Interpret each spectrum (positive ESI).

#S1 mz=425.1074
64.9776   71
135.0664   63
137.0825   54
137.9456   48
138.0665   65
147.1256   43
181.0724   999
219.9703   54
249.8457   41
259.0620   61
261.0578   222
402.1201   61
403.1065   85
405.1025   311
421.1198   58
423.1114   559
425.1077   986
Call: Precursor loses HF to 405.1025. By mass alone: 138.0665 C6H8N3O+, 137.0825 C6H9N4+, 135.0664 C6H7N4+. Retention 313 s.

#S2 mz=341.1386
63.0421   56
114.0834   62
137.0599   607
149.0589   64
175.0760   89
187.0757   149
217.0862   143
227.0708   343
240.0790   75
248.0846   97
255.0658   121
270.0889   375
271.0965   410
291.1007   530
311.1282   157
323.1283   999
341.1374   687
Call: [M+H-H2O]+ of C20H22O6, probably pinoresinol, COc1cc(C2OCC3C(c4ccc(O)c(OC)c4)OCC23)ccc1O. Class: Furanoid lignans. Retention 815 s.
Annotated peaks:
m/z 137.0599 C8H9O2+
m/z 175.0760 C11H11O2+ (C9H10O3 lost)
m/z 187.0757 C12H11O2+ (C8H10O3 lost)
m/z 217.0862 C13H13O3+ (C7H8O2 lost)
m/z 227.0708 C14H11O3+ (C6H10O2 lost)
m/z 255.0658 C15H11O4+ (C5H10O lost)
m/z 270.0889 C16H14O4+•
m/z 271.0965 C16H15O4+ (C4H6O lost)
m/z 311.1282 C19H19O4+ (CH2O lost)
m/z 323.1283 C20H19O4+ (H2O lost)
m/z 341.1374 C20H21O5+ (precursor)
Possible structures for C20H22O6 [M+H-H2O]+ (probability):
pinoresinol, COc1cc(C2OCC3C(c4ccc(O)c(OC)c4)OCC23)ccc1O, p=0.72
COc1cc(C2c3cc(O)c(OC)cc3CC3C(O)OCC23)ccc1O, p=0.06
COc1ccc(C2OCC3C(c4ccc(O)c(OC)c4)OCC23)cc1O, p=0.06
COc1cc(C2c3cc(O)c(OC)cc3C(O)C3COCC23)ccc1O, p=0.04
COc1ccc(C2OCC3C(c4ccc(OC)c(O)c4)OCC23)cc1O, p=0.03
something else, p=0.09

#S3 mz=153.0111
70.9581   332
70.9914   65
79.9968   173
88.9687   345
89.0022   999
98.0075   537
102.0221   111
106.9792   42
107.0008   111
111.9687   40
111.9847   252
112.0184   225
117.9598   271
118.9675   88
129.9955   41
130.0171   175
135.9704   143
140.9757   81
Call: Reads as inorganic or metal-containing ion. A better scan would help confirm this. Retention 1397 s.

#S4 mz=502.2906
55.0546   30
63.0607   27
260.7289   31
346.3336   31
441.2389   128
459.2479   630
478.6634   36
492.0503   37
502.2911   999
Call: Likely the lipid LPE 18:1 (C23H46NO7P, [M+Na]+). Retention 1103 s.
Annotated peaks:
m/z 55.0546 C4H7+
m/z 441.2389 C21H39NaO6P+ (C2H7NO lost)
m/z 459.2479 C21H41NaO7P+ (C2H5N lost)
m/z 502.2911 C23H46NNaO7P+ (precursor)

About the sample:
Organism or sample type: Camellia sinensis
Mass spectrometer: Thermo Q-Exactive Focus
Factory: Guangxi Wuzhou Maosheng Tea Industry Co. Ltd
Material: dark tea leaves
Treatment: Liubao tea
Time: 4 years storage
Title: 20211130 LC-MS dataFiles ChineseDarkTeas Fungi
Tags: Chinese dark teas, fungi
